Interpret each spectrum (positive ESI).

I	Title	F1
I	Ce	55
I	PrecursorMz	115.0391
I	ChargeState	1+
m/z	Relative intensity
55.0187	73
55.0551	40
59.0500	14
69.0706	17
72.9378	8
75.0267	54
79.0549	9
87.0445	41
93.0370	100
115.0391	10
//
Tentative composition C5H7O3+. This spectrum alone may not be enough to confirm it. Observed at 121 s.

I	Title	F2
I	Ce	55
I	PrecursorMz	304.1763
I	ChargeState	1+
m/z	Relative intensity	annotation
70.0658	24	C4H8N+
91.0547	52	C7H7+
98.0603	100	C5H8NO+
120.0808	59	C8H10N+ loss of C7H12N4O2
130.0647	13	C9H8N+ loss of C6H14N4O2
172.1122	18	C12H14N+ loss of C3H8N4O2
175.0862	15	C10H11N2O+ loss of C5H11N3O
200.1068	37	C13H14NO+ loss of C2H8N4O
217.1332	80	C13H17N2O+ loss of C2H5N3O
245.1280	58	C14H17N2O2+ loss of CH5N3
//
Likely N=C(N)NCCCC1NC(=O)C(Cc2ccccc2)NC1=O or a close isomer (C15H21N5O2, [M+H]+). Class: Carboxylic acids and derivatives. Estimated probability 0.74. Observed at 124 s.
Ranked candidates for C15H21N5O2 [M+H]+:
N=C(N)NCCCC1NC(=O)C(Cc2ccccc2)NC1=O: 0.74
other: 0.26

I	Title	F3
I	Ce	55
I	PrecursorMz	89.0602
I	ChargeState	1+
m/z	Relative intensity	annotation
61.0292	100	C2H5O2+ loss of C2H4
72.0451	4
89.0602	4	precursor
//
C4H9O2+; most likely C4H8O2 as [M+H]+. No structure assigned. Estimated probability 0.76. Observed at 125 s.
Ranked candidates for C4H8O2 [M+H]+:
Ethyl acetate, CCOC(C)=O: 0.41
2-methoxy-3-methyloxirane, COC1OC1C: 0.05
2-methyloxetan-2-ol, CC1(O)CCO1: 0.04
other: 0.50

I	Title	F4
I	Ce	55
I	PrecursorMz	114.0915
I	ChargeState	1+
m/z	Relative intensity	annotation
55.0187	28	C3H3O+ loss of C3H9N
55.0550	26	C4H7+ loss of C2H5NO
59.0499	10	C3H7O+ loss of C3H5N
69.0705	17	C5H9+ loss of CH3NO
72.9378	21
79.0547	14	C6H7+ loss of H2O + NH3
87.0445	16
91.0577	12
96.0811	9	C6H10N+ loss of H2O
114.0914	100	precursor
//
C6H12NO+; most likely C6H11NO as [M+H]+. No structure assigned. Estimated probability 0.80. Observed at 126 s.

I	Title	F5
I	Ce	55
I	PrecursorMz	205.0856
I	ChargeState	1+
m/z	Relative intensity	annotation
57.0707	8	C4H9+ loss of C8H4O3
65.0393	17	C5H5+ loss of C7H8O3
88.0221	5
93.0340	5	C6H5O+ loss of C6H8O2
121.0284	32	C7H5O2+ loss of C5H8O
121.0394	5
149.0232	100	C8H5O3+ loss of C4H8
150.0266	7
//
Likely Monobutyl phthalate, CCCCOC(=O)c1ccccc1C(=O)O or a close isomer (C12H14O4, [M+H-H2O]+). Class: Benzene and substituted derivatives. Estimated probability 0.87. Observed at 128 s.
Ranked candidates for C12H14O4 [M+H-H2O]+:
Monobutyl phthalate, CCCCOC(=O)c1ccccc1C(=O)O: 0.35
other: 0.65

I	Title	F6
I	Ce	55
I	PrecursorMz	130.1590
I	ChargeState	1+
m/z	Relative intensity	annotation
88.1125	100	C5H14N+ loss of C3H6
97.0077	7
130.1589	68	precursor
//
Composition C8H20N+; not identified further. Class: Organonitrogen compounds. This scan alone may not settle the call. Estimated probability 0.98. Observed at 131 s.

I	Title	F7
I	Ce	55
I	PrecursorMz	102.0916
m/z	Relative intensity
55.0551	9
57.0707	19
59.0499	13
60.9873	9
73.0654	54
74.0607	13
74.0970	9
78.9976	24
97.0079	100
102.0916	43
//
Tentative composition C5H12NO+. May be an in-source fragment. The spectrum may be mixed. Observed at 139 s.

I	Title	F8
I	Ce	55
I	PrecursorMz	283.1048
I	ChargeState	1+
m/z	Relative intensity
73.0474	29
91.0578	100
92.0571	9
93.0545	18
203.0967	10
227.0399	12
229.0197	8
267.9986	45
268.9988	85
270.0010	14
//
Composition C14H16N2NaO3+; not identified further. This ion alone may not settle the call. Some main peaks are unassigned, so the spectrum may be mixed. Observed at 146 s.

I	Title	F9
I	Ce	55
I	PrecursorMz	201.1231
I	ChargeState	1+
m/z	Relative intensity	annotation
60.0452	67	C2H6NO+ loss of C7H11NO2
69.0706	5	C5H9+ loss of C4H8N2O3
72.0450	21	C3H6NO+ loss of C6H11NO2
85.0400	8	C3H5N2O+ loss of C6H12O2
86.0969	100	C5H12N+ loss of C4H5NO3
87.0557	8	C3H7N2O+ loss of C6H10O2
114.0913	11	C6H12NO+ loss of C3H5NO2
126.0913	7	C7H12NO+ loss of C2H5NO2
128.1069	9	C7H14NO+ loss of C2H3NO2
141.1019	6	C7H13N2O+ loss of C2H4O2
//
C9H17N2O3+; most likely C9H16N2O3 as [M+H]+. No structure assigned. Estimated probability 0.88. Observed at 147 s.
Ranked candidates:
CC(C)CC1N=C(O)C(CO)N=C1O as [M+H]+: 0.30
Cyclo-(Ile-Ser), CCC(C)C1NC(=O)C(CO)NC1=O as [M+H]+: 0.14
Serylleucine, CC(C)CC(NC(=O)C(N)CO)C(=O)O as [M+H-H2O]+: 0.05
other: 0.51

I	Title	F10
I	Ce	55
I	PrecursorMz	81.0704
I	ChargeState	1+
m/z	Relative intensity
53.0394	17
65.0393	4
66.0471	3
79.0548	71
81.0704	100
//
Precursor loses C2H4 to 53.0394. Small ions: 79.0548 C6H7+. Observed at 147 s.

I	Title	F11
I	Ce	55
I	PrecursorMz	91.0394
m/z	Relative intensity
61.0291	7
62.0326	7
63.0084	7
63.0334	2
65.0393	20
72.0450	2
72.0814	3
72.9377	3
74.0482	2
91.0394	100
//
Precursor loses C2H4 to 63.0084, CH2O to 61.0291. Observed at 147 s.

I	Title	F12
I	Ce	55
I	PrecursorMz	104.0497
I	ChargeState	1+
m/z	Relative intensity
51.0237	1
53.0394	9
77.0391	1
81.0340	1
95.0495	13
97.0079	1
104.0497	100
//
Composition C7H6N+; not identified further. Observed at 149 s.

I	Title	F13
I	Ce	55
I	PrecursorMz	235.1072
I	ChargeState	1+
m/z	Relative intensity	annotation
60.0452	23	C2H6NO+ loss of C10H9NO2
91.0546	11	C7H7+ loss of C5H8N2O3
103.0544	5	C8H7+ loss of C4H8N2O3
114.0426	5
120.0808	100	C8H10N+ loss of C4H5NO3
121.0842	5
144.0805	10	C10H10N+ loss of C2H5NO3
162.0910	5	C10H12NO+ loss of C2H3NO2
//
[M+H]+ of C12H14N2O3; a weak lead is CYCLO(-PHE-SER), O=C1NC(Cc2ccccc2)C(=O)NC1CO or something close to it. Estimated probability 0.53. Observed at 152 s.
Ranked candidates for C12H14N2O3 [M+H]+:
CYCLO(-PHE-SER), O=C1NC(Cc2ccccc2)C(=O)NC1CO: 0.53
other: 0.47

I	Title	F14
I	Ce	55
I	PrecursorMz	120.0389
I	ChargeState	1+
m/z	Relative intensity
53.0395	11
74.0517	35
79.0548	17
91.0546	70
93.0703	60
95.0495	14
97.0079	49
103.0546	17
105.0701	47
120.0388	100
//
Not annotated. Observed at 152 s.

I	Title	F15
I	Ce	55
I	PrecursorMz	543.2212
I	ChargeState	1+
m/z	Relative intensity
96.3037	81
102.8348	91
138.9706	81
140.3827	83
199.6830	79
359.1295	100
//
Composition C28H32N4NaO6+; not identified further. This ion alone may not settle the call. Some main peaks are unassigned, so the spectrum may be mixed. Observed at 153 s.

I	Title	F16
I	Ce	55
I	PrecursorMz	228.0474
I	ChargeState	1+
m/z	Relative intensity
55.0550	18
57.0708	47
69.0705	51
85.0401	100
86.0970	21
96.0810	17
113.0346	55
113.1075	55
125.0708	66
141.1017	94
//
Not annotated. Observed at 153 s.

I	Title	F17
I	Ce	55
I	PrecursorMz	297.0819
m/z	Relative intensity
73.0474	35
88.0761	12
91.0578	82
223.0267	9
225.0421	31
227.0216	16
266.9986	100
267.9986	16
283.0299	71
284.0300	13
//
Likely siloxane background ion. Estimated probability 0.95. Observed at 154 s.

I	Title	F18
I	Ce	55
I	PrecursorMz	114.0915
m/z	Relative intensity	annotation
55.0187	81	C3H3O+ loss of C3H9N
55.0551	12	C4H7+ loss of C2H5NO
59.0499	7	C3H7O+ loss of C3H5N
69.0706	10	C5H9+ loss of CH3NO
72.9377	8
79.0547	8	C6H7+ loss of H2O + NH3
86.0605	13	C4H8NO+ loss of C2H4
87.0445	46
96.0810	6	C6H10N+ loss of H2O
114.0914	100	precursor
//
C6H12NO+; most likely C6H11NO as [M+H]+. No structure assigned. Estimated probability 0.79. Observed at 155 s.

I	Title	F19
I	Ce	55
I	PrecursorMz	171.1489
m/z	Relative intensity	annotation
55.0187	16	C3H3O+ loss of C6H16N2
69.0705	52	C5H9+ loss of C4H10N2O
72.0450	64	C3H6NO+ loss of C6H13N
84.0449	13	C4H6NO+ loss of C5H13N
86.0969	100	C5H12N+ loss of C4H7NO
87.0556	18	C3H7N2O+ loss of C6H12
97.0651	28	C6H9O+ loss of C3H10N2
98.0967	34	C6H12N+ loss of C3H7NO
114.0914	47	C6H12NO+ loss of C3H7N
126.0911	26	C7H12NO+ loss of C2H7N
//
C9H19N2O+; most likely C9H18N2O as [M+H]+. No structure assigned. Estimated probability 0.85. The spectrum may be mixed. Observed at 156 s.

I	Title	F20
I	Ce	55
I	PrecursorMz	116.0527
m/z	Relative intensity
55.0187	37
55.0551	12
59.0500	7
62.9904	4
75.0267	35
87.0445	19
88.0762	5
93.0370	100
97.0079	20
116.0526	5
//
Tentative composition C5H10NS+. Some main peaks are unassigned, so the spectrum may be mixed. Observed at 157 s.

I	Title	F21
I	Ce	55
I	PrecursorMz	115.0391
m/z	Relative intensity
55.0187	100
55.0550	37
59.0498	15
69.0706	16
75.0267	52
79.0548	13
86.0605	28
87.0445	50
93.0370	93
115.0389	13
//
Precursor loses CO to 87.0445, C2H4O2 to 55.0187. Small ions: 87.0445 C4H7O2+. Observed at 158 s.

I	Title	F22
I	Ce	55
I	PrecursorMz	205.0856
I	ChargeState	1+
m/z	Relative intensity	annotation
57.0707	7	C4H9+ loss of C8H4O3
65.0393	16	C5H5+ loss of C7H8O3
88.0219	4
93.0339	5	C6H5O+ loss of C6H8O2
111.0441	5	C6H7O2+ loss of C6H6O
121.0284	30	C7H5O2+ loss of C5H8O
121.0394	6
149.0231	100	C8H5O3+ loss of C4H8
150.0265	7
//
Likely Monobutyl phthalate, CCCCOC(=O)c1ccccc1C(=O)O or a close isomer (C12H14O4, [M+H-H2O]+). Estimated probability 0.87. Observed at 162 s.
Ranked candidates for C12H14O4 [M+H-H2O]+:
Monobutyl phthalate, CCCCOC(=O)c1ccccc1C(=O)O: 0.35
other: 0.65

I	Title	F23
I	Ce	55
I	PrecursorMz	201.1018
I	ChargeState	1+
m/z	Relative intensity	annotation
70.0658	19	C4H8N+ loss of C8H5NO
72.0451	8	C3H6NO+ loss of C9H7N
132.0446	14	C8H6NO+ loss of C4H7N
145.0756	10	C9H9N2+ loss of C3H4O
146.0598	28	C9H8NO+ loss of C3H5N
159.0552	8	C9H7N2O+ loss of C3H6
173.0707	100	C10H9N2O+ loss of C2H4
173.1063	10
174.0744	8
201.1020	72	precursor
//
Tentative composition C12H13N2O+. Estimated probability 0.80. Observed at 167 s.

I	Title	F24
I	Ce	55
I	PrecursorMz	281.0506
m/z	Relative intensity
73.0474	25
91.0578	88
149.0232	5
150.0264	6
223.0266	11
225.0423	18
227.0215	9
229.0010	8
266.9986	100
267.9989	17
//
Likely siloxane background ion. Estimated probability 0.95. Observed at 169 s.

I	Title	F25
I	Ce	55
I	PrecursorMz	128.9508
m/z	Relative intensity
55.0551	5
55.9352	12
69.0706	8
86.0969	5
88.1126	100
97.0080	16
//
Reads as iron adduct ion (FeC2H3NO2+). Estimated probability 0.97. The spectrum may be mixed. Observed at 172 s.

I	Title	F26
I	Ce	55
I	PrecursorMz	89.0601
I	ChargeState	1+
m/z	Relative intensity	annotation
61.0292	100	C2H5O2+ loss of C2H4
72.0450	4
89.0602	4	precursor
//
C4H9O2+; most likely C4H8O2 as [M+H]+. No structure assigned. Estimated probability 0.76. Observed at 174 s.
Ranked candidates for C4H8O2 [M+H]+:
Ethyl acetate, CCOC(C)=O: 0.41
2-methoxy-3-methyloxirane, COC1OC1C: 0.05
2-methyloxetan-2-ol, CC1(O)CCO1: 0.04
other: 0.50

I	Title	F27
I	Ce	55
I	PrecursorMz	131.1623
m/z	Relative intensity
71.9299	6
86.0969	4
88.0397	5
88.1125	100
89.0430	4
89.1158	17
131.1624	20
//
Composition C8H20N+; not identified further. What was isolated is the M+1 isotope of that ion. Estimated probability 0.98. Observed at 177 s.

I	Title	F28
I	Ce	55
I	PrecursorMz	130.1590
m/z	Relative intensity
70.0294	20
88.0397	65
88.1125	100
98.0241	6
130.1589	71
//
Precursor loses C3H6 to 88.1125. Small ions: 88.1125 C5H14N+. Observed at 179 s.

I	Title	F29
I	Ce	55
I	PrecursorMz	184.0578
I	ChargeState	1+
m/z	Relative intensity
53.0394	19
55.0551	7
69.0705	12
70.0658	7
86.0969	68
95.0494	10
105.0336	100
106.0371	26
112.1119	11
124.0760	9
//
Composition C6H11NNaO4+; not identified further. This ion alone may not settle the call. Some main peaks are unassigned, so the spectrum may be mixed. Observed at 180 s.

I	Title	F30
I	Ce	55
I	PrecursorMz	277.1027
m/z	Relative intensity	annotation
55.0187	47	C3H3O+
87.0445	71	C4H7O2+ loss of C6H10N2O5
115.0391	100	C5H7O3+ loss of C5H10N2O4
116.0343	6	C4H6NO3+ loss of C6H11NO4
116.0426	4
199.0535	6
//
Tentative composition C10H17N2O7+. Estimated probability 0.68. Observed at 181 s.

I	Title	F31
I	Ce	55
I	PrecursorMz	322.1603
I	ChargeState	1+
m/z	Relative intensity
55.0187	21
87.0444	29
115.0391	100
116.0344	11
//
Ranked ion formulas (unconfirmed): C12H24N3O7+ (score 0.78, explains 54%). The first would be C12H23N3O7 as [M+H]+. If C12H24N3O7+: main product ions: 116.0344 C4H6NO3+, 115.0391 C5H7O3+, 87.0444 C4H7O2+, 55.0187 C3H3O+. Observed at 181 s.

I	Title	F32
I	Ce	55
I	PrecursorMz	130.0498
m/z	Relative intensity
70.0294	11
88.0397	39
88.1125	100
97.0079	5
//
Tentative composition C5H8NO3+. May be an in-source fragment. The spectrum may be mixed. Observed at 185 s.

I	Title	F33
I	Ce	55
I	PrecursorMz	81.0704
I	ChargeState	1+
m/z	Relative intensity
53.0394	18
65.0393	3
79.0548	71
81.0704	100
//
Precursor loses C2H4 to 53.0394. Small ions: 79.0548 C6H7+. Observed at 187 s.

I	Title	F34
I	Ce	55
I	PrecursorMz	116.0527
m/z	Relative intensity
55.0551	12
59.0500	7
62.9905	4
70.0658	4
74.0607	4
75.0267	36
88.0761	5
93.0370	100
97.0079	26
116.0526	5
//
Tentative composition C5H10NS+. Some main peaks are unassigned, so the spectrum may be mixed. Observed at 191 s.

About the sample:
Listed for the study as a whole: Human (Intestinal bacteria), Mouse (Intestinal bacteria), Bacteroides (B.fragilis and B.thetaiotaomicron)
Acquired on: Thermo Q-Exactive HF
Material: culture medium supernatant
Treatment: 13C-labelled inulin tracer
Time: 24 h
Method: Fmoc-derivatization-LC-HRMS
Title: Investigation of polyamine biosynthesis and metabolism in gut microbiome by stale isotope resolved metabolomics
